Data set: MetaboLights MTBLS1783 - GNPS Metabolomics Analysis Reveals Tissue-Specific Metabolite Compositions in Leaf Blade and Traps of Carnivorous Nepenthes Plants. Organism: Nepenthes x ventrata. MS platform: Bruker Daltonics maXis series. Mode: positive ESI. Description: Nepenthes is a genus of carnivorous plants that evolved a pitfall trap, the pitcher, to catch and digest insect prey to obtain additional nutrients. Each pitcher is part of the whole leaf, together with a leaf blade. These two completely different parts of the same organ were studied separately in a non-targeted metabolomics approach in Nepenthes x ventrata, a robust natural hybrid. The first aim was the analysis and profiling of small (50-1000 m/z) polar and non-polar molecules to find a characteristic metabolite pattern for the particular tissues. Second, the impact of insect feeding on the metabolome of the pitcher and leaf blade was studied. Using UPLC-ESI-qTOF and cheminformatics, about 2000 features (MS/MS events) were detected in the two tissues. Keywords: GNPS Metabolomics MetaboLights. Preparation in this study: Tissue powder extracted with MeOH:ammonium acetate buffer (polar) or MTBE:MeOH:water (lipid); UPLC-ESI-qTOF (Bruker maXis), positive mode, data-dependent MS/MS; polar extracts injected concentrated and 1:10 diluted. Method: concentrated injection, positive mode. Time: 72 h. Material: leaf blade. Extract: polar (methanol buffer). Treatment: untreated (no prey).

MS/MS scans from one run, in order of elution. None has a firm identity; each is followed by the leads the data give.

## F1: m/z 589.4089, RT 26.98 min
- [69.0694, 2.0]
- [81.0688, 2.4]
- [83.0850, 5.1] [C6H11+]
- [95.0836, 2.1]
- [97.0995, 3.1]
- [109.1007, 2.4]
- [145.0284, 19.3] [C9H5O2+]
- [146.0301, 3.0]
- [149.0591, 4.0] [C9H9O2+]
- [177.0543, 100.0] [C10H9O3+]
- [178.0573, 9.7]
- [589.4092, 20.8] [precursor]
Interpretation: Ion formula probably C35H57O7+. Confidence 0.80.

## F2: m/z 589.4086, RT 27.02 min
- [69.0701, 2.0]
- [145.0277, 18.7] [C9H5O2+]
- [177.0544, 100.0] [C10H9O3+]
- [178.0581, 7.4]
- [589.4092, 22.0] [precursor]
Interpretation: Ion formula probably C35H57O7+. Confidence 0.80.

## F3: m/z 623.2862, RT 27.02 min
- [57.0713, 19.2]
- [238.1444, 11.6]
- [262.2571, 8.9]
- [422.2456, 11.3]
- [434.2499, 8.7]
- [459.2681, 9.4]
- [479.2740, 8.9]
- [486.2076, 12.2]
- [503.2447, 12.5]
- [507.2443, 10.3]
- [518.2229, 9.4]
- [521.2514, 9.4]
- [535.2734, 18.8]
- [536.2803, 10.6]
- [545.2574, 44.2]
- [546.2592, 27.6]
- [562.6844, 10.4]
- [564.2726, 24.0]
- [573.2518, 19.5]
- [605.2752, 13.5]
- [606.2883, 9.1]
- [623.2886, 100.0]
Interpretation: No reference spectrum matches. No confident formula. Mass differences fit H2O to 605.2752.

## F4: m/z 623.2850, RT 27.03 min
- [135.1153, 10.9]
- [137.0588, 11.9] [C8H9O2+]
- [281.0571, 11.7]
- [399.1330, 11.7] [C24H19N2O4+]
- [472.2345, 13.6]
- [486.2035, 15.2] [C33H28NO3+]
- [500.2151, 11.7] [C29H30N3O5+]
- [509.3055, 10.7]
- [513.2288, 11.7]
- [535.2650, 14.8]
- [536.2880, 15.0] [C34H38N3O3+]
- [545.2518, 49.3] [C34H33N4O3+]
- [546.2553, 45.5] [C31H36N3O6+]
- [547.2622, 15.2]
- [563.2598, 13.1]
- [565.2758, 17.6]
- [573.2498, 21.9] [C35H33N4O4+]
- [574.2399, 13.6]
- [579.9139, 12.4]
- [591.2479, 11.7]
- [605.2759, 29.8] [C36H37N4O5+]
- [623.2864, 100.0] [precursor]
Interpretation: Ion formula probably C36H39N4O6+. A better scan would help confirm this. Confidence 0.73.
Chance of each structure for C36H38N4O6 [M+H]+: CCC1=C(C)C(=O)NC1=Cc1[nH]c(C#CC#Cc2[nH]c(C=C3NC(=O)C(C)=C3CC)c(C)c2CCC(=O)O)c(CCC(=O)O)c1C, p=24% | none of these, p=76%

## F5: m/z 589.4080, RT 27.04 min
- [117.0332, 2.1]
- [145.0286, 20.8] [C9H5O2+]
- [177.0546, 100.0] [C10H9O3+]
- [178.0578, 9.9]
- [589.4111, 12.3] [precursor]
Interpretation: Ion formula probably C35H57O7+. Confidence 0.80.

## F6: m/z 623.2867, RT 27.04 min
- [60.0530, 13.1]
- [115.9654, 13.3]
- [215.1451, 11.1]
- [420.2245, 12.8]
- [459.2501, 11.8] [C30H35O4+]
- [476.2155, 19.3] [C27H30N3O5+]
- [477.2299, 23.1] [C35H29N2+]
- [489.2332, 10.6]
- [503.2398, 11.6]
- [507.2436, 14.6]
- [517.2396, 10.8]
- [534.2114, 10.6] [C33H30N2O5+•]
- [536.2762, 19.8] [C35H38NO4+]
- [545.2536, 76.4] [C34H33N4O3+]
- [546.2538, 30.4]
- [547.2657, 18.8]
- [549.2472, 12.6] [C33H33N4O4+]
- [564.2772, 22.1]
- [573.2517, 19.8]
- [621.4139, 13.3]
- [621.5231, 14.3]
- [623.2834, 100.0] [precursor]
Interpretation: Ion C36H39N4O6+, likely [M+H]+ of C36H38N4O6; structure open. A better scan would help confirm this. Confidence 0.73.
Chance of each structure for C36H38N4O6 [M+H]+: CCC1=C(C)C(=O)NC1=Cc1[nH]c(C#CC#Cc2[nH]c(C=C3NC(=O)C(C)=C3CC)c(C)c2CCC(=O)O)c(CCC(=O)O)c1C, p=28% | none of these, p=72%

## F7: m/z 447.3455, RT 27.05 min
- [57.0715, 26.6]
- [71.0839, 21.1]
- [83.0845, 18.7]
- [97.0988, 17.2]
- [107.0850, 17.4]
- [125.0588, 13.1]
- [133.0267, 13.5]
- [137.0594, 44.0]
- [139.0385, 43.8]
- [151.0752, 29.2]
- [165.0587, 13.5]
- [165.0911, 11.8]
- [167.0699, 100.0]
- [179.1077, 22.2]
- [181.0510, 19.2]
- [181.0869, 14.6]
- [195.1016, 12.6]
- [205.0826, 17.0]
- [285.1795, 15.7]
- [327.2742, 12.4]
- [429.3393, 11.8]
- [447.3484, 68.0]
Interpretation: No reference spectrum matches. Formula candidates: C28H47O4+, score 0.72. Under C28H47O4+: main product ions: 195.1016 C11H15O3+, 167.0699 C9H11O3+, 165.0911 C10H13O2+, 151.0752 C9H11O2+, 139.0385 C7H7O3+, 137.0594 C8H9O2+, 125.0588 C7H9O2+, 107.0850 C8H11+, 83.0845 C6H11+.

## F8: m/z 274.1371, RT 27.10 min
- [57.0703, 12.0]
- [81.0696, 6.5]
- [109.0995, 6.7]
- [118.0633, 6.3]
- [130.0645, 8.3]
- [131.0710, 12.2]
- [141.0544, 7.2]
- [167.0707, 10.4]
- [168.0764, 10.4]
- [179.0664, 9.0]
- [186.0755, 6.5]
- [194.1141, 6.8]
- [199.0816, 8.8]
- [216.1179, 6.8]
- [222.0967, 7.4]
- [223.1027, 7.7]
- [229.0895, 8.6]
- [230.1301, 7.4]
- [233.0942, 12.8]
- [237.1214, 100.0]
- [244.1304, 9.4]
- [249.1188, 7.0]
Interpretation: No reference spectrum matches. No confident formula. By mass alone: 130.0645 C9H8N+, 81.0696 C6H9+, 57.0703 C4H9+.

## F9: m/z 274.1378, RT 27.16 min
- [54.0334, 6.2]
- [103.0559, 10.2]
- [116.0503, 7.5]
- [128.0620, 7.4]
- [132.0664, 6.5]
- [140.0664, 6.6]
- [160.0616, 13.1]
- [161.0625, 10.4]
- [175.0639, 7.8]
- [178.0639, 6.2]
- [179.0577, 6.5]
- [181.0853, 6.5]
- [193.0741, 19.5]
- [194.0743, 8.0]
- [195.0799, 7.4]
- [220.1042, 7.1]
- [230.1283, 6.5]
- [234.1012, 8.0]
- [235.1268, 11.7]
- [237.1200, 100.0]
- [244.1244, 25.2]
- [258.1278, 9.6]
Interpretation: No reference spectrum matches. No confident formula. By mass alone: 54.0334 C3H4N+.

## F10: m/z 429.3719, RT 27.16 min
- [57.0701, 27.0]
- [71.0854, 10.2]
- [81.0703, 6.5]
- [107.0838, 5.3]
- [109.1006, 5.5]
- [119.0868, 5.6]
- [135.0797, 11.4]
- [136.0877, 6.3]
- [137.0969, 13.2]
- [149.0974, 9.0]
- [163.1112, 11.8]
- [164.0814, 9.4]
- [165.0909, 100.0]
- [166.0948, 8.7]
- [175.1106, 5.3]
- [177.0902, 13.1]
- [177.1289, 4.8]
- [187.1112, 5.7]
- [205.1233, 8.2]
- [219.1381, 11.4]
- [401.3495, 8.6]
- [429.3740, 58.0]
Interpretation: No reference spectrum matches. Formula candidates: C29H49O2+, score 0.58. Under C29H49O2+: main product ions: 219.1381 C14H19O2+, 187.1112 C13H15O+, 177.0902 C11H13O2+, 175.1106 C12H15O+, 165.0909 C10H13O2+, 163.1112 C11H15O+, 135.0797 C9H11O+, 109.1006 C8H13+, 81.0703 C6H9+, 71.0854 C5H11+, 57.0701 C4H9+.

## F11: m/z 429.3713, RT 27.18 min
- [57.0696, 17.2] [C4H9+]
- [69.0704, 5.0] [C5H9+]
- [71.0857, 11.0] [C5H11+]
- [85.0999, 9.2] [C6H13+]
- [95.0841, 4.7]
- [107.0864, 6.0]
- [119.0851, 4.0] [C9H11+]
- [135.0798, 8.2] [C9H11O+]
- [137.0952, 4.8] [C9H13O+]
- [145.0998, 4.4] [C11H13+]
- [149.0958, 11.8] [C10H13O+]
- [163.1111, 14.0] [C11H15O+]
- [164.0822, 4.8]
- [165.0910, 100.0] [C10H13O2+]
- [166.0924, 6.4]
- [173.1334, 4.0]
- [175.1118, 4.7] [C12H15O+]
- [177.0914, 8.2]
- [191.1056, 4.3] [C12H15O2+]
- [201.1322, 4.6]
- [205.1220, 4.3] [C13H17O2+]
- [429.3709, 29.7] [precursor]
Interpretation: Ion C29H49O2+, likely [M+H]+ of C29H48O2; structure open. Class: Prenol lipids. Confidence 0.77.
Chance of each structure for C29H48O2 [M+H]+: CC(C)=CCCC(C)CCCC(C)CCCC1(C)CCc2c(C)c(O)c(C)c(C)c2O1, p=30% | Cc1c(C)c2c(c(C)c1O)CCC(C)(CCCC(C)CCCC(C)CCC1CC1C)O2, p=6% | C=C(C)C(CCC(C)CCCC(C)C)CCC1(C)CCc2c(C)c(O)c(C)c(C)c2O1, p=3% | none of these, p=61%

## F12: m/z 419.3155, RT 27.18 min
- [57.0309, 9.9]
- [57.0695, 39.7] [C4H9+]
- [71.0876, 29.4]
- [72.0898, 10.1]
- [79.0539, 13.9] [C6H7+]
- [85.1006, 33.7] [C6H13+]
- [113.0608, 14.7]
- [121.1031, 21.8]
- [127.1494, 6.8]
- [130.9457, 12.4]
- [137.0560, 10.1]
- [139.1500, 9.9]
- [149.0223, 100.0] [C8H5O3+]
- [149.9924, 5.3]
- [150.0220, 10.1]
- [163.1412, 9.6]
- [178.9892, 5.6]
- [189.1330, 15.2]
- [189.1662, 16.0]
- [201.1608, 7.3]
- [301.2177, 11.1]
- [361.1552, 9.9]
Interpretation: Ion C26H43O4+, likely [M+H]+ of C26H42O4; structure open. A better scan would help confirm this. Confidence 0.74.

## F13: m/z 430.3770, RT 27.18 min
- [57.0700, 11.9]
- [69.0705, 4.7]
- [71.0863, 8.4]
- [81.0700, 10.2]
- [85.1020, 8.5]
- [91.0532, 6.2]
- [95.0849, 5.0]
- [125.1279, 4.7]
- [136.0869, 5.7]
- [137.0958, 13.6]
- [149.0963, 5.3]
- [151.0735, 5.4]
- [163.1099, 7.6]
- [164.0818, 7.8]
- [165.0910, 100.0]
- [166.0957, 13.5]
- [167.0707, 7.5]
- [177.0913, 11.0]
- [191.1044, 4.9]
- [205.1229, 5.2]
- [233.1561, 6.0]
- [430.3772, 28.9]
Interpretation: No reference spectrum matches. No confident formula. By mass alone: 165.0910 C10H13O2+, 149.0963 C10H13O+, 137.0958 C9H13O+, 95.0849 C7H11+, 91.0532 C7H7+, 81.0700 C6H9+, 57.0700 C4H9+.

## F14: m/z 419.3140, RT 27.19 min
- [57.0701, 46.9] [C4H9+]
- [71.0849, 20.6] [C5H11+]
- [71.0991, 8.1]
- [81.0687, 5.3] [C6H9+]
- [85.1011, 7.6] [C6H13+]
- [85.1190, 5.0]
- [86.1024, 5.6]
- [95.0855, 4.3] [C7H11+]
- [107.0826, 7.1]
- [121.1210, 8.8]
- [127.1491, 8.8]
- [135.1215, 3.5]
- [149.0228, 100.0] [C8H5O3+]
- [150.0265, 8.6]
- [151.0296, 5.6]
- [151.0466, 5.0]
- [183.8345, 4.0]
- [203.1730, 4.9]
- [312.0294, 5.6]
- [323.2204, 3.8]
- [325.2869, 2.8]
- [393.1806, 6.0]
Interpretation: Ion C26H43O4+, likely [M+H]+ of C26H42O4; structure open. A better scan would help confirm this. Confidence 0.75.

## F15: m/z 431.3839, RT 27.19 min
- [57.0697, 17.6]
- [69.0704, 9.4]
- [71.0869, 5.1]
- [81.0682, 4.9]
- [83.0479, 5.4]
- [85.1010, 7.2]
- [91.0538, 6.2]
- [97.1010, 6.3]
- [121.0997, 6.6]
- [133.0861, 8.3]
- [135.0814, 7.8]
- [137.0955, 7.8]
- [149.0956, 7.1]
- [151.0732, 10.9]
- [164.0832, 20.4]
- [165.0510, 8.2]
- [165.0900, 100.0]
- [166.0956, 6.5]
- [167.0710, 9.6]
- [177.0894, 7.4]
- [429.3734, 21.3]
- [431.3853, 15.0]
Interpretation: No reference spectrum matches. Formula candidates: C24H51N2O4+, score 0.11. By mass alone: 149.0956 C10H13O+, 137.0955 C9H13O+, 133.0861 C6H13O3+, 97.1010 C7H13+, 91.0538 C7H7+, 85.1010 C6H13+, 69.0704 C5H9+, 57.0697 C4H9+.

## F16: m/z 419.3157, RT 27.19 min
- [57.0694, 12.2] [C4H9+]
- [57.0784, 6.7]
- [71.0859, 34.7] [C5H11+]
- [81.0685, 4.2]
- [85.1012, 40.1] [C6H13+]
- [86.1050, 4.8]
- [99.1167, 6.7] [C7H15+]
- [113.1307, 9.4]
- [123.1176, 6.1]
- [127.0472, 5.1]
- [128.1539, 6.4]
- [148.9901, 5.8]
- [149.0224, 100.0] [C8H5O3+]
- [149.0628, 4.6]
- [149.1332, 7.9]
- [150.0255, 6.1]
- [167.0348, 11.0]
- [173.1311, 4.3] [C13H17+]
- [175.1507, 6.4]
- [205.2050, 4.9]
- [217.1935, 4.3] [C16H25+]
- [245.2201, 4.2]
Interpretation: Ion C26H43O4+, likely [M+H]+ of C26H42O4; structure open. A better scan would help confirm this. Confidence 0.81.
Chance of each structure for C26H42O4 [M+H]+: Diisononyl phthalate, CC(C)CCCCCCOC(=O)c1ccccc1C(=O)OCCCCCCC(C)C, p=6% | Octyl decyl phthalate, CCCCCCCCCCOC(=O)c1ccccc1C(=O)OCCCCCCCC, p=4% | none of these, p=90%

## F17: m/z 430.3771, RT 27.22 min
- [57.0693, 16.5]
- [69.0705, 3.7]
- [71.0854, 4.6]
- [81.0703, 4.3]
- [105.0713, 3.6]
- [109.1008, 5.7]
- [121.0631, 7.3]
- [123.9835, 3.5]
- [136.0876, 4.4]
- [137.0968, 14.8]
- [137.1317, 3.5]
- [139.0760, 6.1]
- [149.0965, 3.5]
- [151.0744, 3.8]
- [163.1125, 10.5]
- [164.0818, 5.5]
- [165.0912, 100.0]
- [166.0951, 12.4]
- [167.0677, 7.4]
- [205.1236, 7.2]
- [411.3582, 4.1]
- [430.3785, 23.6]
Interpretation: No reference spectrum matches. No confident formula. By mass alone: 109.1008 C8H13+, 57.0693 C4H9+.

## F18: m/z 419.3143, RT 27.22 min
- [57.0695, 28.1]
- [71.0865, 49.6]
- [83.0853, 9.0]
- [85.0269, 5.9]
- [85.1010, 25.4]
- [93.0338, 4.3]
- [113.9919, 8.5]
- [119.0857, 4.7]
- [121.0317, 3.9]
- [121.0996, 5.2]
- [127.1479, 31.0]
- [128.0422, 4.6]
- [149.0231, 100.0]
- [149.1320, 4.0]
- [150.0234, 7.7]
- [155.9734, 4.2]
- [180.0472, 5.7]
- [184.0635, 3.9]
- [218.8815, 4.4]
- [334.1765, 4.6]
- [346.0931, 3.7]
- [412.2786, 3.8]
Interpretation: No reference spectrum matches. No confident formula. By mass alone: 127.1479 C9H19+, 85.1010 C6H13+, 83.0853 C6H11+, 57.0695 C4H9+.

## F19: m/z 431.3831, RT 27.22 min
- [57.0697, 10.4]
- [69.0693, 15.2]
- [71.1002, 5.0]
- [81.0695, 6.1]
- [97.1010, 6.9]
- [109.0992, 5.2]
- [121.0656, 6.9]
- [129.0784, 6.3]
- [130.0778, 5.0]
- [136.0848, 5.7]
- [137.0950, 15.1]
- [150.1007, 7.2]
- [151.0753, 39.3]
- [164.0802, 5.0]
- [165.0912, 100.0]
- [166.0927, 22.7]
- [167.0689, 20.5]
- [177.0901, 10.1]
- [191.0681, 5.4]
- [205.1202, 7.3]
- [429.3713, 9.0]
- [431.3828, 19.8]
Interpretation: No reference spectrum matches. No confident formula. By mass alone: 151.0753 C9H11O2+, 97.1010 C7H13+, 81.0695 C6H9+, 69.0693 C5H9+, 57.0697 C4H9+.

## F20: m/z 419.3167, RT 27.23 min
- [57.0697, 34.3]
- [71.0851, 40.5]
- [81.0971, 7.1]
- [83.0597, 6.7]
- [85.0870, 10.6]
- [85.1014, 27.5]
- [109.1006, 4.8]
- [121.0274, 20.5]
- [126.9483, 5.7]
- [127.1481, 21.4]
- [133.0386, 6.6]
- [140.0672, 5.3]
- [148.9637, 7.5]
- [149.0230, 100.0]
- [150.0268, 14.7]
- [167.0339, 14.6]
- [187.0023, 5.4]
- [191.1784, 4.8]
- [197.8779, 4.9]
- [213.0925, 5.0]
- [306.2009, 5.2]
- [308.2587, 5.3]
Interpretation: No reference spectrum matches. Formula candidates: C23H47O4S+, score 0.26. By mass alone: 127.1481 C9H19+, 85.1014 C6H13+, 83.0597 C4H7N2+, 71.0851 C5H11+, 57.0697 C4H9+.

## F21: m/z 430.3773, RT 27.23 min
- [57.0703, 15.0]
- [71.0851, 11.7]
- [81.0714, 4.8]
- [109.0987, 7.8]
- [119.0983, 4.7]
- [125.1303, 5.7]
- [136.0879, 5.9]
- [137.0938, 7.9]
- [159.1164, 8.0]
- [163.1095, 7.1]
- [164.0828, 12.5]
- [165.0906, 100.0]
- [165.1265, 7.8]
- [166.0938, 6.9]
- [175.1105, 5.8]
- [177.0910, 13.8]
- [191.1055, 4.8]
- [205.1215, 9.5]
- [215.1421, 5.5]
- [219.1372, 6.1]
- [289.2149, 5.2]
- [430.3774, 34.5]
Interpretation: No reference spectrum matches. No confident formula. By mass alone: 159.1164 C12H15+, 71.0851 C5H11+, 57.0703 C4H9+.

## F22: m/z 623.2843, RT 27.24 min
- [77.0358, 6.6]
- [425.9517, 7.5]
- [435.2139, 9.3] [C27H31O5+]
- [436.2169, 10.2] [C34H28+•]
- [449.2324, 12.1]
- [450.2507, 6.8] [C30H32N3O+]
- [463.2142, 13.2] [C34H27N2+]
- [464.2192, 14.6] [C31H30NO3+]
- [477.2259, 33.7]
- [478.2328, 14.1] [C27H32N3O5+]
- [486.2500, 8.6]
- [504.2422, 9.3]
- [535.2452, 13.0]
- [546.2573, 11.8] [C31H36N3O6+]
- [547.2773, 10.7]
- [564.2718, 66.7]
- [565.2769, 37.8] [C34H37N4O4+]
- [566.2671, 11.6]
- [573.2531, 12.3]
- [603.9621, 7.0]
- [605.2872, 7.7]
- [623.2866, 100.0] [precursor]
Interpretation: Ion formula probably C36H39N4O6+. Class: Tetrapyrroles and derivatives. Confidence 0.58.
Chance of each structure for C36H38N4O6 [M+H]+: COC(=O)CCC1=C(C)C2=NC1=CC1=NC(=CC3=NC(=Cc4[nH]c(c(=C(C)O)c4C)=C2)C(C(C)=O)=C3C)C(C)=C1CCC(=O)OC, p=14% | none of these, p=86%
